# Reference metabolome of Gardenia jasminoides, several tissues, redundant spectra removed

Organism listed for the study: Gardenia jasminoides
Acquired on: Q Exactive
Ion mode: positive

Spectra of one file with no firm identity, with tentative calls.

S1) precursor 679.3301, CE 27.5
679.3299[1000] precursor
453.2099[100] C21H34NaO9+
81.0706[61] C6H9+
93.0704[52] C7H9+
467.1882[48]
61.0292[45] C2H5O2+
67.0552[45] C5H7+
85.0291[40] C4H5O2+
97.0290[35] C5H5O2+
79.0550[28] C6H7+
107.0858[27] C8H11+
73.0292[26] C3H5O2+
69.0343[25] C4H5O+
149.1327[24] C11H17+
91.0396[23] C3H7O3+
101.0238[20] C4H5O3+
243.0840[20] C9H16NaO6+
91.0547[19] C7H7+
95.0859[19] C7H11+
81.0341[17] C5H5O+
121.1016[17] C9H13+
163.1115[17] C11H15O+
127.0394[16] C6H7O3+
55.0552[15] C4H7+
57.0343[15] C3H5O+
83.0864[15] C6H11+
69.0707[14] C5H9+
99.0447[12] C5H7O2+
105.0702[12] C8H9+
135.1171[12] C10H15+
159.1174[12] C12H15+
117.0703[11] C9H9+
145.1016[11] C11H13+
71.0499[9] C4H7O+
83.0497[9] C5H7O+
97.0653[9] C6H9O+
Result: Best ion formula, uncertain: C33H52NaO13+.

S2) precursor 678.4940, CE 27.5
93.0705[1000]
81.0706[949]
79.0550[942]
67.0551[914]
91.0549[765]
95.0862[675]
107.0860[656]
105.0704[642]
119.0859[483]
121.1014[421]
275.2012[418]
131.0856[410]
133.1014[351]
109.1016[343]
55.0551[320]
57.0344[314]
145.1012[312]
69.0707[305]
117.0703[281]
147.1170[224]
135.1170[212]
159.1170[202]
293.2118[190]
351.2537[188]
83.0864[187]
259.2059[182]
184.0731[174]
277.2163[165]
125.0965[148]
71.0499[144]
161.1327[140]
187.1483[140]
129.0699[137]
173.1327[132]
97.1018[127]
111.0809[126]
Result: Low-mass fragments fit 173.1327 C13H17+, 161.1327 C12H17+, 159.1170 C12H15+, 147.1170 C11H15+, 145.1012 C11H13+, 135.1170 C10H15+, 133.1014 C10H13+, 131.0856 C10H11+, 129.0699 C10H9+, 125.0965 C8H13O+, 121.1014 C9H13+, 119.0859 C9H11+, 117.0703 C9H9+, 111.0809 C7H11O+, 109.1016 C8H13+, 107.0860 C8H11+, 105.0704 C8H9+, 97.1018 C7H13+, 95.0862 C7H11+, 93.0705 C7H9+, 91.0549 C7H7+. Commonly read as 91.0549 (benzyl or tropylium), though other structures fit. Formula: undetermined. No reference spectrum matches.

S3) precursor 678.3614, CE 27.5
184.0735[1000] C5H15NO4P+
86.0971[317] C5H12N+
125.0001[210] C2H6O4P+
678.3615[132] precursor
60.0817[61] C3H10N+
71.0738[31]
98.9847[30]
104.1075[26]
Result: Best ion formula, uncertain: C32H57NO12P+.

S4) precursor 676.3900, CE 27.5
479.3004[1000] C27H43O7+
461.2900[735]
269.1748[684] C15H25O4+
81.0705[540] C6H9+
81.0342[479] C5H5O+
211.1329[454] C12H19O3+
93.0704[444] C7H9+
67.0551[422] C5H7+
285.1696[342] C15H25O5+
193.1225[332] C12H17O2+
267.1591[328] C15H23O4+
79.0549[312] C6H7+
91.0548[288] C7H7+
83.0862[281] C6H11+
95.0497[219] C6H7O+
107.0859[205] C8H11+
149.1326[200] C11H17+
121.1015[185] C9H13+
85.0291[171] C4H5O2+
105.0703[166] C8H9+
55.0551[164] C4H7+
69.0707[164] C5H9+
95.0861[148] C7H11+
119.0857[146] C9H11+
57.0344[141] C3H5O+
147.1168[131] C11H15+
131.0858[130] C10H11+
83.0498[128] C5H7O+
111.0807[126] C7H11O+
175.1120[126] C12H15O+
157.1012[125] C12H13+
133.1013[101] C10H13+
97.0653[80] C6H9O+
159.1169[79] C12H15+
129.0702[64] C10H9+
195.1378[64] C12H19O2+
Result: Ion C33H58NO13+, likely [M+NH4]+ of C33H54O13; structure open.

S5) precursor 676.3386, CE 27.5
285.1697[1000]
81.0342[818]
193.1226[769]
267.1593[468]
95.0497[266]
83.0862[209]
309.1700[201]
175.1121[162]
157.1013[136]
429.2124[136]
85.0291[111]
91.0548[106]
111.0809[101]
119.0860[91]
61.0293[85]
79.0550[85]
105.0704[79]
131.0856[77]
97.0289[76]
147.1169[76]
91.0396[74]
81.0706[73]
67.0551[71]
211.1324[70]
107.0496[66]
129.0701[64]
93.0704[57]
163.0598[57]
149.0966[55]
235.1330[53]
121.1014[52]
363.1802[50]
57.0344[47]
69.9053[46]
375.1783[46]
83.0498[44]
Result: Low-mass fragments fit 157.1013 C12H13+, 149.0966 C10H13O+, 147.1169 C11H15+, 131.0856 C10H11+, 129.0701 C10H9+, 121.1014 C9H13+, 119.0860 C9H11+, 111.0809 C7H11O+, 107.0496 C7H7O+, 105.0704 C8H9+, 97.0289 C5H5O2+, 95.0497 C6H7O+, 93.0704 C7H9+, 91.0548 C7H7+, 91.0396 C3H7O3+, 83.0862 C6H11+. Formula: undetermined. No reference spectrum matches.

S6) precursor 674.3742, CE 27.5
81.0342[1000] C5H5O+
211.1329[724] C12H19O3+
193.1224[600] C12H17O2+
285.1696[596] C15H25O5+
495.2951[507] C27H43O8+
477.2849[500] C27H41O7+
91.0548[412] C7H7+
267.1592[387] C15H23O4+
459.2741[347]
81.0705[342] C6H9+
639.3361[329]
79.0549[317] C6H7+
83.0862[306] C6H11+
105.0704[288] C8H9+
95.0497[275] C6H7O+
93.0704[258] C7H9+
67.0551[256] C5H7+
119.0858[252] C9H11+
83.0498[238] C5H7O+
85.0290[235] C4H5O2+
147.1166[217] C11H15+
429.2123[199] C21H33O9+
157.1013[189] C12H13+
97.0290[182] C5H5O2+
133.1015[179] C10H13+
55.0551[172] C4H7+
175.1120[171] C12H15O+
121.1014[154] C9H13+
131.0857[151] C10H11+
129.0702[148] C10H9+
57.0344[130] C3H5O+
107.0859[128] C8H11+
95.0861[124] C7H11+
69.0343[120] C4H5O+
107.0496[115] C7H7O+
111.0810[105] C7H11O+
Result: Ion C33H56NO13+, likely [M+NH4]+ of C33H52O13; structure open.

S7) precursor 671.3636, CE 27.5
459.2744[1000] C27H39O6+
477.2844[972] C27H41O7+
81.0342[683] C5H5O+
67.0551[475] C5H7+
79.0549[469] C6H7+
81.0705[408] C6H9+
93.0704[381] C7H9+
267.1594[345] C15H23O4+
91.0548[339] C7H7+
55.0551[332] C4H7+
385.2375[321] C24H33O4+
95.0497[284] C6H7O+
83.0862[277] C6H11+
367.2264[260]
97.1017[252] C7H13+
107.0861[249] C8H11+
125.0964[230] C8H13O+
105.0703[227] C8H9+
107.0497[225] C7H7O+
193.1224[224] C12H17O2+
83.0498[207] C5H7O+
119.0857[200] C9H11+
491.3051[194]
121.1014[193] C9H13+
109.1016[175] C8H13+
131.0856[167] C10H11+
509.3141[166]
227.1275[164] C12H19O4+
95.0860[153] C7H11+
69.0341[149] C4H5O+
121.0652[144] C8H9O+
97.0289[142] C5H5O2+
109.0652[138] C7H9O+
57.0344[127] C3H5O+
211.1322[127]
71.0500[123] C4H7O+
Result: Ion C34H55O13+, likely [M+H]+ of C34H54O13; structure open.

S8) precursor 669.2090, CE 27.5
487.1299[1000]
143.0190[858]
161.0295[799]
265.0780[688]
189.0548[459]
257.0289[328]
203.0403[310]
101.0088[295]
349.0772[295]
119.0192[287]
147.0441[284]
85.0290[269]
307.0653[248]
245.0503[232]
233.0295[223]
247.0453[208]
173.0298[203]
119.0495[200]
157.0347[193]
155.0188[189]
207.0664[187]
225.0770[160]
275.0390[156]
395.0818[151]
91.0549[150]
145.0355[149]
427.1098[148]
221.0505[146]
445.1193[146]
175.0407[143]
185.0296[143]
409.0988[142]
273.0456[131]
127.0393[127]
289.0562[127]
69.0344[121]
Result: Low-mass fragments fit 127.0393 C6H7O3+, 91.0549 C7H7+, 85.0290 C4H5O2+. Commonly read as 91.0549 (benzyl or tropylium), though other structures fit. Formula: undetermined. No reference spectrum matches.
